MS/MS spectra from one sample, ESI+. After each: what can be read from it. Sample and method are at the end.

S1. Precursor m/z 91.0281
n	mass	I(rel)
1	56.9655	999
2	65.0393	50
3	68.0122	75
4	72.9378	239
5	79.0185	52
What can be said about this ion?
Not annotated. Eluted at 46 s.

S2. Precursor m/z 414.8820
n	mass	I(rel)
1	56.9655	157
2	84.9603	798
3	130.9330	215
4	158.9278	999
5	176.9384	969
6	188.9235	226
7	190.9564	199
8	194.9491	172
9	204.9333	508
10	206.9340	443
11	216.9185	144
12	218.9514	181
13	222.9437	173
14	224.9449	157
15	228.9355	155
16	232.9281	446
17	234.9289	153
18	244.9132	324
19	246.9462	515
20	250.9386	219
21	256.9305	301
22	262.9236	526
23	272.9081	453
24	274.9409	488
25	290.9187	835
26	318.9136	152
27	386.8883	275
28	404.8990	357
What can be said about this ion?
Likely inorganic or metal-containing ion. Eluted at 172 s.

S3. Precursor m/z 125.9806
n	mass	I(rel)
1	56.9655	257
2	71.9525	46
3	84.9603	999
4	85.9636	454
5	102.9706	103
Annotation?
Likely inorganic or metal-containing ion. Eluted at 172 s.

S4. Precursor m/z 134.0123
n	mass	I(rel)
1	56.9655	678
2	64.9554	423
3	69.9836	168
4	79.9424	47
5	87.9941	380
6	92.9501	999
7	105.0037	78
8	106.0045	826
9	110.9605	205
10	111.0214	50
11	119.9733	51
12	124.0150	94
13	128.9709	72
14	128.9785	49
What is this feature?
Probably not a sample metabolite as such: calcium adduct ion, CaC3H7N2Na+. Eluted at 181 s.

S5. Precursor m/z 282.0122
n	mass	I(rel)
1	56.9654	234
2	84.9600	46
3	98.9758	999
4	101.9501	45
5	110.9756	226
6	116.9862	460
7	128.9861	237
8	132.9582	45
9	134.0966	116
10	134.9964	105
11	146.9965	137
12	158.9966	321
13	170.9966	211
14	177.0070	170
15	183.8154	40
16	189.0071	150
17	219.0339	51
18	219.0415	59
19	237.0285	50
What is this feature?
Probably not a sample metabolite as such: calcium adduct ion, CaC6H12NO9+. Eluted at 205 s.

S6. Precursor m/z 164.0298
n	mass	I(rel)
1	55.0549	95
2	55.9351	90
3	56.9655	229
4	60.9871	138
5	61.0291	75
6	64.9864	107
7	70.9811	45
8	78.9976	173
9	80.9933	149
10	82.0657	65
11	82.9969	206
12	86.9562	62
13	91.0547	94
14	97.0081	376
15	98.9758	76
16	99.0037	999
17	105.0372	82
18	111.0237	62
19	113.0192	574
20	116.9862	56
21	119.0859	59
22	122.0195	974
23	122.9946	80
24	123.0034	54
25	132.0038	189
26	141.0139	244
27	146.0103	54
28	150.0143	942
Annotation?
Precursor loses CH4O to 132.0038, C2H2O to 122.0195. By mass alone: 91.0547 C7H7+. Eluted at 229 s.

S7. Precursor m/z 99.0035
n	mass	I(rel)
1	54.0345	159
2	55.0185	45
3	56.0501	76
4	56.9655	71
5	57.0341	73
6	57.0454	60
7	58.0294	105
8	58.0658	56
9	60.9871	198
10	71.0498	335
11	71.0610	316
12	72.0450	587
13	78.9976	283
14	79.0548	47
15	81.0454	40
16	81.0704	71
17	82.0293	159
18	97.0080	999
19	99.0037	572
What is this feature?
Precursor loses HF to 78.9976. Eluted at 326 s.

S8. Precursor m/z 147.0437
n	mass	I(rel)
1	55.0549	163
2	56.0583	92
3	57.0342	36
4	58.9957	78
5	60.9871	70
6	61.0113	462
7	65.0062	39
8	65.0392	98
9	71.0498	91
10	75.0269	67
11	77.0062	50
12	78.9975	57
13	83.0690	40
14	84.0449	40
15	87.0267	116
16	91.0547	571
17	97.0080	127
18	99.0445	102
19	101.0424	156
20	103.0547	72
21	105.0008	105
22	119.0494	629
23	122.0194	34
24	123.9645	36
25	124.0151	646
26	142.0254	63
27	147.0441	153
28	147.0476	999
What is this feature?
Precursor loses CO to 119.0494, CO2 to 103.0547. By mass alone: 103.0547 C8H7+, 99.0445 C5H7O2+, 91.0547 C7H7+, 84.0449 C4H6NO+, 71.0498 C4H7O+, 65.0392 C5H5+, 57.0342 C3H5O+, 55.0549 C4H7+. Eluted at 336 s.

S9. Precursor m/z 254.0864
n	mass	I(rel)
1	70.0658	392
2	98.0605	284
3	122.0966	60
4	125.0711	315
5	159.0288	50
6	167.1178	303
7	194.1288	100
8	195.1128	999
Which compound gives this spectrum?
Best ion formula, uncertain: C8H16NO8+. This ion alone may not settle the call. Some main peaks are unassigned, so the spectrum may be mixed. Eluted at 336 s.

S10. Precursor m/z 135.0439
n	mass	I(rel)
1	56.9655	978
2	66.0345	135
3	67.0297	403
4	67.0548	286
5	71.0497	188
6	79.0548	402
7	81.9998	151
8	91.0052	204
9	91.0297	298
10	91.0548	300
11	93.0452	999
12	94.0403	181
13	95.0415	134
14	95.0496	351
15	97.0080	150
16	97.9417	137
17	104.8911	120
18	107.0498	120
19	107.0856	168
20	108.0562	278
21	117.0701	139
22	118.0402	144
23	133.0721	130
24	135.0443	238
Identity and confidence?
The ion is C8H7O2+. Eluted at 362 s.

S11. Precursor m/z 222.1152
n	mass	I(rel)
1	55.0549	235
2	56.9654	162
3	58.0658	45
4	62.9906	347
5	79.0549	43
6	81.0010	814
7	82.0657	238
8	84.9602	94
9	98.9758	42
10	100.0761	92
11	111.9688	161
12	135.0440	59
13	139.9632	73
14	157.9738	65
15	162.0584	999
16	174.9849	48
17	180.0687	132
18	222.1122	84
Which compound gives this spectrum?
Best ion formula, uncertain: C9H20NO3S+. Eluted at 363 s.
Annotated peaks: m/z 55.0549 C4H7+ loss of C5H13NO3S | m/z 58.0658 C3H8N+ loss of C6H12O3S | m/z 62.9906 CH3OS+ loss of C8H17NO2 | m/z 79.0549 C6H7+ loss of C3H13NO3S | m/z 81.0010 CH5O2S+ loss of C8H15NO | m/z 82.0657 C5H8N+ loss of C4H12O3S | m/z 100.0761 C5H10NO+ loss of C4H10O2S | m/z 162.0584 C6H12NO2S+ loss of C3H8O | m/z 180.0687 C6H14NO3S+ loss of C3H6

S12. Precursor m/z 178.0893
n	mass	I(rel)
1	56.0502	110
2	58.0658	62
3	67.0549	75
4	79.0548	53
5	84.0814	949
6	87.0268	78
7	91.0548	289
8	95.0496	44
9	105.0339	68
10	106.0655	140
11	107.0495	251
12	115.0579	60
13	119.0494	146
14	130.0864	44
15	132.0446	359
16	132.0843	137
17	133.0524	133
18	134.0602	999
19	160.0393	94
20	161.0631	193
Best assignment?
C7H16NO2S+; most likely C7H15NO2S as [M+H]+. No structure assigned. Eluted at 380 s.

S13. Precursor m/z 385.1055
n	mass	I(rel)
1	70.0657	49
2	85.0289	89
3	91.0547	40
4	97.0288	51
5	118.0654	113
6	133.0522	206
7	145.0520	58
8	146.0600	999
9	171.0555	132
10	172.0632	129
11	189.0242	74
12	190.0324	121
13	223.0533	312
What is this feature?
[M+H]+ of C16H20N2O7S; a weak lead is OCC1OC(SC(Cc2c[nH]c3cccc(O)c23)=NO)C(O)C(O)C1O or something close to it. Eluted at 407 s.
Structure candidates for C16H20N2O7S [M+H]+, most likely first: OCC1OC(SC(Cc2c[nH]c3cccc(O)c23)=NO)C(O)C(O)C1O, p=41% | OCC1OC(SC(Cc2c[nH]c3ccc(O)cc23)=NO)C(O)C(O)C1O (in silico), p=6% | none of these, p=53%
Annotated peaks: m/z 70.0657 C4H8N+ | m/z 85.0289 C4H5O2+ | m/z 91.0547 C7H7+ | m/z 97.0288 C5H5O2+ | m/z 118.0654 C8H8N+ | m/z 133.0522 C8H7NO+• | m/z 146.0600 C9H8NO+ | m/z 171.0555 C10H7N2O+ | m/z 172.0632 C10H8N2O+• | m/z 190.0324 C10H8NOS+ loss of C6H13NO6

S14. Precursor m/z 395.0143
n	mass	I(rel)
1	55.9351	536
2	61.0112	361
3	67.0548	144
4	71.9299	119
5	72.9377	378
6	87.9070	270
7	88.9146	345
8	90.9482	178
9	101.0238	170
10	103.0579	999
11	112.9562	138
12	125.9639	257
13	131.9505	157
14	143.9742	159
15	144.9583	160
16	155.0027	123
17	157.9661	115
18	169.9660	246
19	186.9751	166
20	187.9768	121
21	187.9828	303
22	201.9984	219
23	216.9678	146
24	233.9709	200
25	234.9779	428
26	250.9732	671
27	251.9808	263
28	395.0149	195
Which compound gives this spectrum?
Likely inorganic or metal-containing ion. Eluted at 431 s.

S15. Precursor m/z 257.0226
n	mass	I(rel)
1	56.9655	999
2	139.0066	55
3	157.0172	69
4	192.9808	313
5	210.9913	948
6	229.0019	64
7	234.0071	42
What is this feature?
Probably not a sample metabolite as such: calcium adduct ion, CaC11H9N2O3+. Eluted at 440 s.

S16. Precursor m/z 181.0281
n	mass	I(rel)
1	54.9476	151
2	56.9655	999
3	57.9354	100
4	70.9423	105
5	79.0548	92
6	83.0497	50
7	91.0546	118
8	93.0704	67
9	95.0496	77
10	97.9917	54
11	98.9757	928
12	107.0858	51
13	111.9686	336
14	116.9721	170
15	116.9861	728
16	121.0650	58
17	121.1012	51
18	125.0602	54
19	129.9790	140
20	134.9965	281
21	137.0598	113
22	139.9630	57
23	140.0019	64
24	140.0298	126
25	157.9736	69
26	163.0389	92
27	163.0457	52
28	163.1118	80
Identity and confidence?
No annotation. Eluted at 461 s.

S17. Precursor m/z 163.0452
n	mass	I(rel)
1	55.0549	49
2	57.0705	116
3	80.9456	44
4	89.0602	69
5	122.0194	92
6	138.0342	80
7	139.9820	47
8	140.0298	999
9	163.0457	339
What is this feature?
No confident match or formula. Eluted at 481 s.

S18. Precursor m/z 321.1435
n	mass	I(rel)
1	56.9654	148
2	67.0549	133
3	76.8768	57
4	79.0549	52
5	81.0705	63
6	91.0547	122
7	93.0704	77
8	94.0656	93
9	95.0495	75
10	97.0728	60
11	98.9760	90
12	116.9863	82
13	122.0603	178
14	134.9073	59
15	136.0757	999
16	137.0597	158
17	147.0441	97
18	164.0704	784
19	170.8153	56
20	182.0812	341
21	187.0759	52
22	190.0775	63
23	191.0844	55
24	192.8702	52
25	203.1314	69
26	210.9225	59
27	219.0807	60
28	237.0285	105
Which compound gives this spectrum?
Best ion formula, uncertain: C16H21N2O5+. This spectrum alone may not be enough to confirm it. Eluted at 505 s.
Annotated peaks: m/z 67.0549 C5H7+ | m/z 79.0549 C6H7+ | m/z 81.0705 C6H9+ | m/z 91.0547 C7H7+ | m/z 93.0704 C7H9+ | m/z 94.0656 C6H8N+ | m/z 95.0495 C6H7O+ | m/z 122.0603 C7H8NO+ loss of C9H13NO4 | m/z 136.0757 C8H10NO+ loss of C8H11NO4 | m/z 137.0597 C8H9O2+ loss of C8H12N2O3 | m/z 147.0441 C9H7O2+ loss of C7H14N2O3 | m/z 164.0704 C9H10NO2+ loss of C7H11NO3 | m/z 182.0812 C9H12NO3+ loss of C7H9NO2 | m/z 187.0759 C12H11O2+ loss of C4H10N2O3

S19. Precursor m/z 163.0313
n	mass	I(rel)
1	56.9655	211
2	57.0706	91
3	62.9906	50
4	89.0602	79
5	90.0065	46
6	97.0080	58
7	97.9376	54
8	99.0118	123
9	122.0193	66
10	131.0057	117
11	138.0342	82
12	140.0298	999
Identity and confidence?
Precursor loses CH4O to 131.0057. By mass alone: 89.0602 C4H9O2+. Eluted at 519 s.

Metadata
Organism or sample type: Arabidopsis thaliana
Acquired on: Q Exactive
Preparation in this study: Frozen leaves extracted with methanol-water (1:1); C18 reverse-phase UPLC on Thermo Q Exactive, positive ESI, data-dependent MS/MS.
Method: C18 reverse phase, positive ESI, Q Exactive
Time: 3 h after wounding
Setting: far-red enriched light
Material: leaves
Extract: methanol-water (1:1)
Genotype: wild type (Col)
Treatment: wounding
Data set: Athaliana WT mutant 0-6h positive mode
